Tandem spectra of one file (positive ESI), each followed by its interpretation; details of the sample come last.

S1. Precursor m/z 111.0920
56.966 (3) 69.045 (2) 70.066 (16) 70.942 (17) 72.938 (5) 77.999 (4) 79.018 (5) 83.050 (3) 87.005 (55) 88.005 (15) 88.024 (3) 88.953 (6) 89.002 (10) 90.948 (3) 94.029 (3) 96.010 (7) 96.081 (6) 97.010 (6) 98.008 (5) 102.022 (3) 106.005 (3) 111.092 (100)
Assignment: Ion formula probably C6H11N2+. A better scan would help confirm this. Retention time: 0.1 min.

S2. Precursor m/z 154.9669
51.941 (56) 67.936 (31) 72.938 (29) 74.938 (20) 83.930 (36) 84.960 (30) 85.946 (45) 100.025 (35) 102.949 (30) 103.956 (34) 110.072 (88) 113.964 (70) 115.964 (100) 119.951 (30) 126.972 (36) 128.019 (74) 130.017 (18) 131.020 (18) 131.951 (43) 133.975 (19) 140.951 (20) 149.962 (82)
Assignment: Reads as inorganic or metal-containing ion. Confidence 0.80. Retention time: 0.2 min.

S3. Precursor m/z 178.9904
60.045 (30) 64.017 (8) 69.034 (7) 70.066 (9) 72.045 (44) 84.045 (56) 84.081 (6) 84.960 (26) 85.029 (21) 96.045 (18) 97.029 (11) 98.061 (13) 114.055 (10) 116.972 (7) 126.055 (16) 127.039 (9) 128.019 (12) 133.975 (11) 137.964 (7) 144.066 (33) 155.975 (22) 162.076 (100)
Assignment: Reads as inorganic or metal-containing ion. A better scan would help confirm this. Confidence 0.78. Retention time: 0.2 min.

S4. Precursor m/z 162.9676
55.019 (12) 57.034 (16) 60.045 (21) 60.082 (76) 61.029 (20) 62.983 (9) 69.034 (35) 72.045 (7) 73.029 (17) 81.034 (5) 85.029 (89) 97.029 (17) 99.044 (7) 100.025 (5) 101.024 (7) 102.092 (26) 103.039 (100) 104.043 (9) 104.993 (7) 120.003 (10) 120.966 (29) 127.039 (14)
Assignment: Reads as inorganic or metal-containing ion. A better scan would help confirm this. Confidence 0.78. Retention time: 0.2 min.

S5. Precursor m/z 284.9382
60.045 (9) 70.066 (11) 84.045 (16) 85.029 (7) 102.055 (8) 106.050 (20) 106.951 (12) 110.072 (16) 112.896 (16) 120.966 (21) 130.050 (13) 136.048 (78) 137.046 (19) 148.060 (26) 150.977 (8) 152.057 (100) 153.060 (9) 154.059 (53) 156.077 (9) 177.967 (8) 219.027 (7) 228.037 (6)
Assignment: No formula scored well. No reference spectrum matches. Retention time: 0.2 min.

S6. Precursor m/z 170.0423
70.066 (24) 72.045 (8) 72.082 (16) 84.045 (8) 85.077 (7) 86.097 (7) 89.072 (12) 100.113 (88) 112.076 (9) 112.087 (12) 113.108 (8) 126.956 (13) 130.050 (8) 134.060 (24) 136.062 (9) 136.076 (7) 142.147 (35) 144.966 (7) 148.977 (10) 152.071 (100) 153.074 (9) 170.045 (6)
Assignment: Ion formula probably C5H9NNaO4+. Some main peaks are unassigned, so the spectrum may be mixed. Retention time: 0.3 min.

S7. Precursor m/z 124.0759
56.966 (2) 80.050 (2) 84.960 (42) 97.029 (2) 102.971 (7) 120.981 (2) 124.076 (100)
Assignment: Ion formula probably C7H10NO+. This spectrum alone may not be enough to confirm it. Retention time: 0.4 min.

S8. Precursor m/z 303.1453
72.081 (5) [C4H10N+] 84.045 (21) [C4H6NO+] 88.040 (37) [C3H6NO2+] 102.055 (24) [C4H8NO2+] 110.072 (59) [C5H8N3+] 120.081 (8) [C8H10N+] 130.050 (67) [C5H8NO3+] 148.061 (100) 156.077 (5) [C6H10N3O2+] 158.045 (10) 220.037 (10) 303.144 (5) [C15H19N4O3+ precursor]
Assignment: C15H19N4O3+; most likely C15H18N4O3 as [M+H]+. No structure assigned. Confidence 0.97. Retention time: 0.4 min.
Chance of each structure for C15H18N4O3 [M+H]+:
Histidinyl-Phenylalanine, NC(Cc1cnc[nH]1)C(=O)NC(Cc1ccccc1)C(=O)O 32%
Phe-his, NC(Cc1ccccc1)C(=O)NC(Cc1cnc[nH]1)C(=O)O 4%
something else 64%

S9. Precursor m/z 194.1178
83.930 (6) 86.097 (13) [C5H12N+] 87.045 (70) [C4H7O2+] 89.060 (9) 108.081 (65) [C7H10N+ loss of C4H6O2] 110.060 (40) [C6H8NO+ loss of C5H8O] 126.972 (13) 129.102 (12) 131.951 (9) 135.044 (28) [C8H7O2+ loss of C3H9N] 136.931 (6) 141.970 (9) 149.961 (14) 154.087 (7) [C8H12NO2+ loss of C3H4] 154.942 (9) 170.914 (22) 170.973 (15) 172.952 (20) 172.977 (10) 176.972 (9) 188.925 (31) 194.118 (100) [C11H16NO2+ precursor]
Assignment: Ion formula probably C11H16NO2+. Confidence 0.84. Retention time: 0.4 min.

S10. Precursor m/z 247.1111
70.066 (100) [C4H8N+] 72.082 (29) [C4H10N+] 74.097 (7) [C4H12N+] 84.045 (12) [C4H6NO+] 86.061 (6) [C4H8NO+] 86.097 (10) [C5H12N+] 87.022 (6) 88.040 (7) [C3H6NO2+] 97.029 (11) [C5H5O2+] 99.045 (6) [C5H7O2+] 114.013 (6) 118.087 (25) [C5H12NO2+] 124.087 (35) 139.114 (7) 142.086 (10) [C7H12NO2+] 155.975 (7) 184.097 (8) [C9H14NO3+ loss of CH5NS] 200.128 (10) [C10H18NO3+ loss of HNS] 224.928 (23) 230.102 (7) 230.140 (6) 247.111 (18) [C10H19N2O3S+ precursor]
Assignment: [M+H]+ of C10H18N2O3S; a weak lead is Prolyl-Methionine, CSCCC(NC(=O)C1CCCN1)C(=O)O or something close to it. Confidence 0.53. Retention time: 0.5 min.
Chance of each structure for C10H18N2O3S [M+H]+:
Prolyl-Methionine, CSCCC(NC(=O)C1CCCN1)C(=O)O 53%
something else 47%

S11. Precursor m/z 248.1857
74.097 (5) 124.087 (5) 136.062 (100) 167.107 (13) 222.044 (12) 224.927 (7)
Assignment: Ion formula probably C12H26NO4+. A better scan would help confirm this. Retention time: 0.5 min.

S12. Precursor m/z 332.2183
50.938 (5) 64.003 (6) 72.081 (30) [C4H10N+] 85.029 (7) [C4H5O2+] 86.097 (100) [C5H12N+] 120.066 (8) [C4H10NO3+] 134.969 (8) 136.062 (10) 137.060 (33) [C8H9O2+] 157.061 (10) [C6H9N2O3+] 185.165 (54) [C10H21N2O+] 203.066 (9) [C7H11N2O5+] 213.160 (21) [C11H21N2O2+] 298.913 (6) 310.699 (7) 312.875 (7)
Assignment: Ion formula probably C15H30N3O5+. Confidence 0.79. Retention time: 0.8 min.
Chance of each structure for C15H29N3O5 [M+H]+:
Ile-Val-Thr, CCC(C)C(N)C(=O)NC(C(=O)NC(C(=O)O)C(C)O)C(C)C 16%
Leu-Val-Thr, CC(C)CC(N)C(=O)NC(C(=O)NC(C(=O)O)C(C)O)C(C)C 9%
Val-Ile-Thr, CCC(C)C(NC(=O)C(N)C(C)C)C(=O)NC(C(=O)O)C(C)O 4%
Val-Leu-Thr, CC(C)CC(NC(=O)C(N)C(C)C)C(=O)NC(C(=O)O)C(C)O 4%
something else 67%

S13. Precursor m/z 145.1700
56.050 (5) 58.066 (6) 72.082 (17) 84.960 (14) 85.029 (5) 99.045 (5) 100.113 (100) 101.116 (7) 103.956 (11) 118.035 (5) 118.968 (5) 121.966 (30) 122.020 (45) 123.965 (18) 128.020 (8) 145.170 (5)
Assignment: C8H21N2+; most likely C8H20N2 as [M+H]+. No structure assigned. Retention time: 1.1 min.

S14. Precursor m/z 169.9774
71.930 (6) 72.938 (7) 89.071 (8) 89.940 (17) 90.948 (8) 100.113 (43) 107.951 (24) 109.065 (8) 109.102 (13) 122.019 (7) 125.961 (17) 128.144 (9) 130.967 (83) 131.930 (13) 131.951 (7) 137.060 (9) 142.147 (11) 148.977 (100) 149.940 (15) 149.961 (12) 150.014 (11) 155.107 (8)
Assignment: Reads as inorganic or metal-containing ion. Confidence 0.80. Retention time: 1.5 min.

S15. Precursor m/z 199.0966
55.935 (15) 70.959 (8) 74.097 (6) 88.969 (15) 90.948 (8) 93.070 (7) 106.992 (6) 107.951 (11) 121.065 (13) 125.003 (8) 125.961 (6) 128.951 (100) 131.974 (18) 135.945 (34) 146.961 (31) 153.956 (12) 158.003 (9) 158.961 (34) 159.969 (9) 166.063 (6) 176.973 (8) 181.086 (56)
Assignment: The ion is C10H15O4+. A better scan would help confirm this. Some main peaks are unassigned, so the spectrum may be mixed. Retention time: 1.6 min.

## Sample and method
Organism or sample type: Homo sapiens
MS platform: Q Exactive
Study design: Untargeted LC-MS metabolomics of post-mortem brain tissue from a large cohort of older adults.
Material: brain tissue
Title: ROSMAP - U19-600 LCMS Metabolomics Sample Cohort
Repository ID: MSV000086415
